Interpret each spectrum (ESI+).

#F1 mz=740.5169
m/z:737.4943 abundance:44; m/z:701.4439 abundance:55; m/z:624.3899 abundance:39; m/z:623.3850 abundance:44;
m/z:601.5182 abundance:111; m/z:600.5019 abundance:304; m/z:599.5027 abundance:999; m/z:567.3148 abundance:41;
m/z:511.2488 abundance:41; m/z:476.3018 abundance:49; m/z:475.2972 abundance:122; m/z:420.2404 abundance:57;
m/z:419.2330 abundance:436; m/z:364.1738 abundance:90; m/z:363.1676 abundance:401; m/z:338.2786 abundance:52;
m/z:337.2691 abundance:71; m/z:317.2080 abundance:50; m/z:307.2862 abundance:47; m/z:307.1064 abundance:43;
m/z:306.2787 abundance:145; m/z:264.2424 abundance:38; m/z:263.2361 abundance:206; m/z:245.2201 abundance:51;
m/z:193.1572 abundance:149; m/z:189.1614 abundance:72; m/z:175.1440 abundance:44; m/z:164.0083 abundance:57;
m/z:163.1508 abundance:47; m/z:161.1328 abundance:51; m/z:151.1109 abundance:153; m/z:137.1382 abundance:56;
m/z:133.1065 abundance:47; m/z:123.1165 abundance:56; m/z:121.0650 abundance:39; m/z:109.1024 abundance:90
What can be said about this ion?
Probably PE 36:4, C41H74NO8P, as [M+H]+. Confidence 0.75. RT = 9.8 min.
Assigned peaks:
m/z 109.1024 C8H13+
m/z 123.1165 C9H15+
m/z 161.1328 C12H17+
m/z 263.2361 C18H31O+
m/z 306.2787 C20H36NO+
m/z 599.5027 C39H67O4+ (loss of C2H8NO4P)
m/z 600.5019 C38H66NO4+ (loss of C3H9O4P)
m/z 601.5182 C39H69O4+ (loss of C2H6NO4P)

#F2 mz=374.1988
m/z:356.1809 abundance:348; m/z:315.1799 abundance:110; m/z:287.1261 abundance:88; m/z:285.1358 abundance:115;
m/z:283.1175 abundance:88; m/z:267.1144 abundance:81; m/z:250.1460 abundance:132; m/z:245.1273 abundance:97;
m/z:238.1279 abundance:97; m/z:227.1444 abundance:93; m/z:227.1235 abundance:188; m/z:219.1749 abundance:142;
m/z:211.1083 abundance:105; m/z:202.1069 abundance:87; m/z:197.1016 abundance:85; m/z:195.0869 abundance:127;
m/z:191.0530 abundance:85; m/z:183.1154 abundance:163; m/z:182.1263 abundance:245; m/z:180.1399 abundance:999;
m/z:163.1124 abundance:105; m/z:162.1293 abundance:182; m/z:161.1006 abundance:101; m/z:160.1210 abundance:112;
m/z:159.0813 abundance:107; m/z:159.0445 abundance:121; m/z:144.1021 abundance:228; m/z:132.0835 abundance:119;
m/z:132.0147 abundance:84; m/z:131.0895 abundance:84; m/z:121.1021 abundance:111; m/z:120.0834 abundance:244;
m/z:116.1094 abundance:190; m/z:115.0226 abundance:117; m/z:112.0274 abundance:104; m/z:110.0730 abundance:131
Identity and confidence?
By mass alone: 162.1293 C11H16N+, 121.1021 C9H13+. Formula: undetermined. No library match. RT = 3.0 min

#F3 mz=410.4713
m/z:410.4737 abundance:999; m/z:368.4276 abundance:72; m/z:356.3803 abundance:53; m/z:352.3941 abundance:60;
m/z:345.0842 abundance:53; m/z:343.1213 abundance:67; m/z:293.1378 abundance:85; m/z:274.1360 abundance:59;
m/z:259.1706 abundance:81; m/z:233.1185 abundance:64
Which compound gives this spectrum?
Best ion formula, uncertain: C28H60N+. RT = 10.6 min

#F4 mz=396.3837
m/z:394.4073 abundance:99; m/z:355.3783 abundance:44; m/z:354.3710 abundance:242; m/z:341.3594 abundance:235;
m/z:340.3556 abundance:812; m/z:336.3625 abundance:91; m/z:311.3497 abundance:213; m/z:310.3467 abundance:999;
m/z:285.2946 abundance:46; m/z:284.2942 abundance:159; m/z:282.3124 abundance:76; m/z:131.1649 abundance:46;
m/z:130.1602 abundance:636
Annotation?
Likely formula C25H49NO2 ([M+H]+, ion C25H50NO2+). Confidence 0.71. RT = 9.8 min.
Assigned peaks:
m/z 130.1602 C8H20N+
m/z 284.2942 C18H38NO+ (loss of C7H12O)
m/z 310.3467 C21H44N+ (loss of C4H6O2)
m/z 336.3625 C23H46N+ (loss of C2H4O2)

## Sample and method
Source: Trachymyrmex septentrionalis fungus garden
Acquired on: maXis
Sample: method: C18 reversed phase, ESI positive, maXis Q-TOF; extract: dichloromethane:methanol 2:1; material: fungus garden
Title: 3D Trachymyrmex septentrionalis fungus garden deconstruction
